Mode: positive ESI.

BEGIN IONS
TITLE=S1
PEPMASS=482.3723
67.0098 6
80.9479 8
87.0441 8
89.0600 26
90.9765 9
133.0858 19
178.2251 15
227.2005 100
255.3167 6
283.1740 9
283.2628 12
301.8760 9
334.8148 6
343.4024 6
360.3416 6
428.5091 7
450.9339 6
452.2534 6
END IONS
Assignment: Low-mass fragments fit 133.0858 C6H13O3+, 89.0600 C4H9O2+, 87.0441 C4H7O2+. No formula scored well. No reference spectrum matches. CE 20.

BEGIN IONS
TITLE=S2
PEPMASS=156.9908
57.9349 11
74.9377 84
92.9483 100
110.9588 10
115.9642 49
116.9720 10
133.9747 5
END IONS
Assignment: Reads as inorganic or metal-containing ion. CE 40.

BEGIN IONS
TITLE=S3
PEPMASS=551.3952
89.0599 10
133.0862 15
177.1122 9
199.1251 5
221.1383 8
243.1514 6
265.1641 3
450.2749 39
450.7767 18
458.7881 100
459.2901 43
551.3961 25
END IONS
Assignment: Low-mass fragments fit 133.0862 C6H13O3+, 89.0599 C4H9O2+. No formula scored well. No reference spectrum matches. CE 15.

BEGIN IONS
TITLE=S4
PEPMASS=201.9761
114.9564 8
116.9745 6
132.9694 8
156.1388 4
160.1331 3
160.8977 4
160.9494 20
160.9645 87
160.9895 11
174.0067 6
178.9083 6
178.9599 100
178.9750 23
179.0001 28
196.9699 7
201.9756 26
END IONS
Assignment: Reads as inorganic or metal-containing ion. CE 10.

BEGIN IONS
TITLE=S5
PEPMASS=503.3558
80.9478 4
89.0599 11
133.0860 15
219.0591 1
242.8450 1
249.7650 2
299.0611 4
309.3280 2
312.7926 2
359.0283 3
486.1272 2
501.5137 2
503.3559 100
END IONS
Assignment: Low-mass fragments fit 133.0860 C6H13O3+, 89.0599 C4H9O2+. No formula scored well. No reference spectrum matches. CE 20.

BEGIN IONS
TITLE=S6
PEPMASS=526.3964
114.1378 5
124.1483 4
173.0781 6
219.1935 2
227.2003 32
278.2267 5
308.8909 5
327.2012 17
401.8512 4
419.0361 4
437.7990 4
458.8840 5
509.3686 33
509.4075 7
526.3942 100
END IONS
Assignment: Tentatively CCCCCCCCCCCC(=O)OCCOCCOCCOCCOCCOCCOCCO or a related isomer (C26H52O9, [M+NH4]+). A better scan would help confirm this. CE 10.
Chance of each structure for C26H52O9 [M+NH4]+: CCCCCCCCCCCC(=O)OCCOCCOCCOCCOCCOCCOCCO 0.62; none of these 0.38

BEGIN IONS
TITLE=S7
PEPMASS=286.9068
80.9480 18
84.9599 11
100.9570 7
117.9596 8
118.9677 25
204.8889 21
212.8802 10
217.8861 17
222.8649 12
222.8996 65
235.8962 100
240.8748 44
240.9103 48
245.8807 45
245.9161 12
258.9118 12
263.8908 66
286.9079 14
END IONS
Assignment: Reads as inorganic or metal-containing ion. CE 25.

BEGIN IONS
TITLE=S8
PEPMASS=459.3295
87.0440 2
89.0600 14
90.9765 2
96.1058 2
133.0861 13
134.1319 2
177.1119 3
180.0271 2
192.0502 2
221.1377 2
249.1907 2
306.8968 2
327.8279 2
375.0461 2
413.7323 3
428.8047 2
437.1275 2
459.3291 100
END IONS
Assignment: Low-mass fragments fit 133.0861 C6H13O3+, 89.0600 C4H9O2+, 87.0440 C4H7O2+. No formula scored well. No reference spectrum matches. CE 20.

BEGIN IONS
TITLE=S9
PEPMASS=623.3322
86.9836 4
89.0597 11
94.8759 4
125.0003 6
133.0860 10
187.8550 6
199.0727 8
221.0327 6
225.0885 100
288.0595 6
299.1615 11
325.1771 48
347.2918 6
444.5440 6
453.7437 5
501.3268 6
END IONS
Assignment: Low-mass fragments fit 133.0860 C6H13O3+, 89.0597 C4H9O2+. No formula scored well. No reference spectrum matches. CE 20.

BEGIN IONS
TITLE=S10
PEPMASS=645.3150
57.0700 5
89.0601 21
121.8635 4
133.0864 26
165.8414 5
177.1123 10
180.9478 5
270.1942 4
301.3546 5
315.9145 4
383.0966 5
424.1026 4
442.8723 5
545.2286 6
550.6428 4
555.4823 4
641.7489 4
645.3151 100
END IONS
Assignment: Low-mass fragments fit 133.0864 C6H13O3+, 89.0601 C4H9O2+, 57.0700 C4H9+. No formula scored well. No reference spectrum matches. CE 20.

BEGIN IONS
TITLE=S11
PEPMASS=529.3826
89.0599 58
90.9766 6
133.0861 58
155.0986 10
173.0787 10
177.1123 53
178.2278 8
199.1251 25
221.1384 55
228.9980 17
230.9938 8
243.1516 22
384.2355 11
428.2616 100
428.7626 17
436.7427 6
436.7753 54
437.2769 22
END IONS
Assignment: Low-mass fragments fit 133.0861 C6H13O3+, 89.0599 C4H9O2+. No formula scored well. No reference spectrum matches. CE 20.

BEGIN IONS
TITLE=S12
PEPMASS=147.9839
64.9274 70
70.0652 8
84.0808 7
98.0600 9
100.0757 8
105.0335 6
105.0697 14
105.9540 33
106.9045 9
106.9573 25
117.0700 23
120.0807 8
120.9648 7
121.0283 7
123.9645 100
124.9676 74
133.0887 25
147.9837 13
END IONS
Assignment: Reads as inorganic or metal-containing ion. CE 25.

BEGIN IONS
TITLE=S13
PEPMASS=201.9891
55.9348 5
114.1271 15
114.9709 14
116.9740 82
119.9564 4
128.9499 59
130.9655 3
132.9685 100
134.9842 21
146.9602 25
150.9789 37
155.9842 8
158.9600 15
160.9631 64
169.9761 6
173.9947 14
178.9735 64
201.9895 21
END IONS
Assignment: Reads as inorganic or metal-containing ion. CE 15.

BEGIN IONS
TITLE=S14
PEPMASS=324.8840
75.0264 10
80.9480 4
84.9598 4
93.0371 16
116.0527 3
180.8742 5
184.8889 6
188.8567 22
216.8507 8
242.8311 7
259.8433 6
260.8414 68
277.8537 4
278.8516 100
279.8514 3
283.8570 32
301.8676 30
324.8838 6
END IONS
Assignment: Reads as inorganic or metal-containing ion. CE 25.

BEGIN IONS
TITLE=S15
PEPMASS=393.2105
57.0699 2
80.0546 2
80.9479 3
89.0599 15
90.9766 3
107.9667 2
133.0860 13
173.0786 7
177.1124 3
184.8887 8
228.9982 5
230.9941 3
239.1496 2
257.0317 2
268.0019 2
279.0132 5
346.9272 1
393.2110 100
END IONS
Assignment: Likely formula C16H34O9 ([M+Na]+, ion C16H34NaO9+). A better scan would help confirm this. CE 20.
Chance of each structure for C16H34O9 [M+Na]+: Octaethylene glycol, OCCOCCOCCOCCOCCOCCOCCOCCO 0.19; none of these 0.81

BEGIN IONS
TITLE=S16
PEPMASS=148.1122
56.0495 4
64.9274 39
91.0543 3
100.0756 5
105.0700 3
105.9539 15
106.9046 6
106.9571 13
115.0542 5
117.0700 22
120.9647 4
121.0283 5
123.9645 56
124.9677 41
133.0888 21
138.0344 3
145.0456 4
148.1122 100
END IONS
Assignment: Neutral losses: CH5N to 117.0700. Ion formula probably C10H14N+. This spectrum alone may not be enough to confirm it. Much of the strong signal is not assigned to this ion. CE 25.

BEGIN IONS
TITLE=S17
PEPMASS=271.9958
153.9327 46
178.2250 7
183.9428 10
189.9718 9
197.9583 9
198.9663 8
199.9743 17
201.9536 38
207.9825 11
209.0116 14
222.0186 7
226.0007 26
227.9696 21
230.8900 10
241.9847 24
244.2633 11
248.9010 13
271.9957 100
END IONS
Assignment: Reads as inorganic or metal-containing ion. CE 20.

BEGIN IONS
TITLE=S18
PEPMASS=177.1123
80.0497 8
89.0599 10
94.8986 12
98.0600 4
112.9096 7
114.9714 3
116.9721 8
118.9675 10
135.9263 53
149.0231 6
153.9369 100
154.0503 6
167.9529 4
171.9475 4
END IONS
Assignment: The ion is C8H17O4+. A better scan would help confirm this. Much of the strong signal is not assigned to this ion. CE 25.

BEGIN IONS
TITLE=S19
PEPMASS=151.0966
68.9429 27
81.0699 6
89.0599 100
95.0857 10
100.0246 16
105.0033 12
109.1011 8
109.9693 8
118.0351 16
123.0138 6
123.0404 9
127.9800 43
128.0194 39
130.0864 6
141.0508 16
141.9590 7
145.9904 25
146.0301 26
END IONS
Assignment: The ion is C6H15O4+. Possibly formed in the source. CE 20.

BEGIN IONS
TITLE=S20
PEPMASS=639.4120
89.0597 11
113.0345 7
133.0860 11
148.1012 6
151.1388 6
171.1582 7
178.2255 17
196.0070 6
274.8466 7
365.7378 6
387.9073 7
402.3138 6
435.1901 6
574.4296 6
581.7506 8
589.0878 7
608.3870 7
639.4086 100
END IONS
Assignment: Low-mass fragments fit 133.0860 C6H13O3+, 113.0345 C4H5N2O2+, 89.0597 C4H9O2+. No formula scored well. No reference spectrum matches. CE 20.

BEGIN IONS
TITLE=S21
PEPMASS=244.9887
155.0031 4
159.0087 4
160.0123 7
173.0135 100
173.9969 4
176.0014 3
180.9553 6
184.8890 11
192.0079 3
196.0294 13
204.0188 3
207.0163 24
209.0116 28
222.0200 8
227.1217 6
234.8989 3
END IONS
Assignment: Probably not a sample metabolite as such: iron adduct ion, FeC11H9O3+. CE 20.

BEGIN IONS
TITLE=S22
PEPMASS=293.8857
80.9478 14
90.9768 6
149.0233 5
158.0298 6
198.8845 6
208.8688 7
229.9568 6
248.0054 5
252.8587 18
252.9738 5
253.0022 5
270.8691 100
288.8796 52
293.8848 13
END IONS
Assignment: Reads as inorganic or metal-containing ion. CE 15.

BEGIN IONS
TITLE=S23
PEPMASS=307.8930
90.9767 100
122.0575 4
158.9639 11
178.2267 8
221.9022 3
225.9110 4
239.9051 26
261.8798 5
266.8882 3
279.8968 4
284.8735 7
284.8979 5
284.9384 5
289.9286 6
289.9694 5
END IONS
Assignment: Reads as inorganic or metal-containing ion. CE 15.

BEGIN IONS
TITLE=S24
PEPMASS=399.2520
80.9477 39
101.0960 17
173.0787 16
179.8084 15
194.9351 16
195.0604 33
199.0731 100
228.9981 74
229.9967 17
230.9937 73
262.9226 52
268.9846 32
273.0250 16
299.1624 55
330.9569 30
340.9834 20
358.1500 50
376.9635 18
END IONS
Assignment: Tentatively Tri(butoxyethyl)phosphate, CCCCOCCOP(=O)(OCCOCCCC)OCCOCCCC or a related isomer (C18H39O7P, [M+H]+). CE 20.

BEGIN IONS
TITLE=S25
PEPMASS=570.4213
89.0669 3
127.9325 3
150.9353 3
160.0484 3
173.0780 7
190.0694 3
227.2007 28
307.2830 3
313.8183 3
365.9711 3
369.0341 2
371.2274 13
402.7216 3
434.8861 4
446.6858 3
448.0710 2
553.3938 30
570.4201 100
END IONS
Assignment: Neutral losses: NH3 to 553.3938. Likely formula C28H56O10 ([M+NH4]+, ion C28H60NO10+). CE 10.

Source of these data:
Species named by the depositors: Homo sapiens
Study: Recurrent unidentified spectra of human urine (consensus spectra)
